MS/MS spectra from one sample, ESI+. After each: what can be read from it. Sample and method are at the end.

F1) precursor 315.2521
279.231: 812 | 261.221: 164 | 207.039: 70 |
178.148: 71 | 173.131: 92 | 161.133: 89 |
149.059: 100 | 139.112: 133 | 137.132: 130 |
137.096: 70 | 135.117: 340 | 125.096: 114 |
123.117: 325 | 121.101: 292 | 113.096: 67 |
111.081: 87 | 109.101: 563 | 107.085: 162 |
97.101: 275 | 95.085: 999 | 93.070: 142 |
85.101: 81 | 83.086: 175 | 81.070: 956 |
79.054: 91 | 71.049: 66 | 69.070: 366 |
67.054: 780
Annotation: Tentatively the lipid FA 18:1;O2 (C18H34O4, [M+H]+). It comes off at 586 s.
Peak assignments: m/z 279.231 C18H31O2+; m/z 261.221 C18H29O+; m/z 173.131 C13H17+; m/z 161.133 C12H17+; m/z 139.112 C9H15O+; m/z 137.132 C10H17+; m/z 137.096 C9H13O+; m/z 135.117 C10H15+; m/z 125.096 C8H13O+; m/z 123.117 C9H15+; m/z 121.101 C9H13+; m/z 113.096 C7H13O+; m/z 111.081 C7H11O+; m/z 109.101 C8H13+; m/z 107.085 C8H11+; m/z 97.101 C7H13+; m/z 95.085 C7H11+; m/z 93.070 C7H9+; m/z 85.101 C6H13+; m/z 83.086 C6H11+; m/z 81.070 C6H9+; m/z 79.054 C6H7+; m/z 71.049 C4H7O+; m/z 69.070 C5H9+; m/z 67.054 C5H7+

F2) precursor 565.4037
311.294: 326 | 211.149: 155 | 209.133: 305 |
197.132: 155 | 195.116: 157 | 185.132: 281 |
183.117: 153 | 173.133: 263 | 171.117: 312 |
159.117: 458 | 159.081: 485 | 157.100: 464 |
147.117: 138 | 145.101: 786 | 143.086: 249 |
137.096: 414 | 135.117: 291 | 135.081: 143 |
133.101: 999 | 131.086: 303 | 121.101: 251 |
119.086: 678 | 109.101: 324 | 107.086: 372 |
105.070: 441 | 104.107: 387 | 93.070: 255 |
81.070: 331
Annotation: Tentative formulas, best first: C28H57N2O9+ (score 0.09, explains 100%). By mass alone: 173.133 C13H17+, 171.117 C13H15+, 159.117 C12H15+, 157.100 C12H13+, 147.117 C11H15+, 145.101 C11H13+, 143.086 C11H11+, 137.096 C9H13O+, 135.117 C10H15+, 135.081 C9H11O+, 133.101 C10H13+, 131.086 C10H11+, 121.101 C9H13+, 119.086 C9H11+, 109.101 C8H13+, 107.086 C8H11+, 105.070 C8H9+, 104.107 C5H14NO+, 93.070 C7H9+, 81.070 C6H9+. Often a marker: 104.107 (choline); isomers are possible. It comes off at 589 s.

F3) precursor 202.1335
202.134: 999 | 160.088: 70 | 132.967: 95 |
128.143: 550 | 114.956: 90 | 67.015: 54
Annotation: Ion formula probably C12H16N3+. It comes off at 595 s.

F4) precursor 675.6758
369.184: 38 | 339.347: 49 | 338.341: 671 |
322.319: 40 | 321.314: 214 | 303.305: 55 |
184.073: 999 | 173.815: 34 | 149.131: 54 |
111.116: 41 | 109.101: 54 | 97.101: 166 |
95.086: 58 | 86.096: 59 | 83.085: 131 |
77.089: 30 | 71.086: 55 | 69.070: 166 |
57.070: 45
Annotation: Possibly a dimer of the ion at 338.341. By mass alone: 109.101 C8H13+, 97.101 C7H13+, 95.086 C7H11+, 86.096 C5H12N+, 83.085 C6H11+, 71.086 C5H11+, 69.070 C5H9+. It comes off at 596 s.

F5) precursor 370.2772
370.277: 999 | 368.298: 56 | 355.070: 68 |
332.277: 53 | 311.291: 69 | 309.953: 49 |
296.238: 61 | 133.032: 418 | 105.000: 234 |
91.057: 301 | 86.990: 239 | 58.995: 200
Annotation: Tentative formulas, best first: C21H40NO2S+ (score 0.51, explains 64%). Top candidate: [M+H]+ of C21H39NO2S. Assuming C21H40NO2S+: peaks explained: 133.032 C5H9O2S+, 105.000 C3H5O2S+, 91.057 C4H11S+, 86.990 C3H3OS+, 58.995 C2H3S+. It comes off at 606 s.

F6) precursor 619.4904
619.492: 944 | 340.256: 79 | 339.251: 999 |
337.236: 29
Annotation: Ion formula probably C36H68NaO6+. It comes off at 613 s.
Peak assignments: m/z 619.492 C36H68NaO6+ (precursor); m/z 339.251 C18H36NaO4+

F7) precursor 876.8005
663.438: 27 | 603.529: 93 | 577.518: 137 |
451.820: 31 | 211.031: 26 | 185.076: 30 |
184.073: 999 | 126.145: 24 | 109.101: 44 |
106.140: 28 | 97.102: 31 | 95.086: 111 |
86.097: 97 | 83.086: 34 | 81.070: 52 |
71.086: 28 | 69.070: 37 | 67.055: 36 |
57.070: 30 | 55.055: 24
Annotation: By mass alone: 95.086 C7H11+, 86.097 C5H12N+, 81.070 C6H9+. It comes off at 616 s.

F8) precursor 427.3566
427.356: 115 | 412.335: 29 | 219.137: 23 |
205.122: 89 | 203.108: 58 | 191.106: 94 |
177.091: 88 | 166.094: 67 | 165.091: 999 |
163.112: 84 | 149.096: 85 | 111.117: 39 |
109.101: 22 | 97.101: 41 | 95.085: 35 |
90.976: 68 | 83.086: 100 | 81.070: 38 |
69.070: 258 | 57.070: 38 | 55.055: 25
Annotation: [M+H]+ of C29H46O2; a weak lead is CC(C)=CCCC(C)=CCCC(C)CCCC1(C)CCc2c(C)c(O)c(C)c(C)c2O1 or something close to it. Likely class: Prenol lipids. It comes off at 617 s.
Peak assignments: m/z 427.356 C29H47O2+ (precursor); m/z 205.122 C13H17O2+; m/z 203.108 C13H15O2+; m/z 191.106 C12H15O2+; m/z 177.091 C11H13O2+; m/z 165.091 C10H13O2+; m/z 163.112 C11H15O+; m/z 149.096 C10H13O+; m/z 97.101 C7H13+; m/z 83.086 C6H11+; m/z 69.070 C5H9+
Candidates for C29H46O2 [M+H]+, with the chance of each: CC(C)=CCCC(C)=CCCC(C)CCCC1(C)CCc2c(C)c(O)c(C)c(C)c2O1 (0.30); something else (0.70)

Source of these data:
Organism or sample type: Homo sapiens
Instrument: Q Exactive
Method: Kinetex 1.3 um C18
Material: serum (NIST SRM 1950)
Dose: dilution factor 1
Extract: 80% ethanol
Dataset: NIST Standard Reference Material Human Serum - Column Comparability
Keywords: GNPS, NIST, Serum, Chromatography
Accession: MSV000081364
